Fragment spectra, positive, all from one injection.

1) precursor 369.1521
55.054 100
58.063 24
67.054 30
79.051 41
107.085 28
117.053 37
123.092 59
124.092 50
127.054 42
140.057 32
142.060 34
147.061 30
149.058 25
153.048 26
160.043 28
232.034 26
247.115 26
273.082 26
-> Low-mass fragments fit 127.054 C10H7+, 123.092 C7H11N2+, 117.053 C5H9O3+, 67.054 C5H7+, 55.054 C4H7+. Formula: undetermined. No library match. It comes off at 1.6 min.

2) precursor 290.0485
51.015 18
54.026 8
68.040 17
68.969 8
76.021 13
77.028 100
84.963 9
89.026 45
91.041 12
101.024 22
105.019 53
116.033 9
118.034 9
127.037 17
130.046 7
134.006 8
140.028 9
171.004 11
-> Low-mass fragments fit 116.033 C4H6NO3+. Formula candidates: C14H12NO4S+, score 0.13. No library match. It comes off at 1.7 min.

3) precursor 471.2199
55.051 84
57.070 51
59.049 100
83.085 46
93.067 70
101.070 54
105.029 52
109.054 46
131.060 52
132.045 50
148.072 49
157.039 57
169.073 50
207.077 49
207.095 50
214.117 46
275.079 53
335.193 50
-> Low-mass fragments fit 101.070 C4H9N2O+, 83.085 C6H11+, 59.049 C3H7O+, 57.070 C4H9+. Formula: undetermined. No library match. It comes off at 1.8 min.

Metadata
Source: Antarctic bacteria
Acquired on: Agilent QTOF
Medium: YES
Title: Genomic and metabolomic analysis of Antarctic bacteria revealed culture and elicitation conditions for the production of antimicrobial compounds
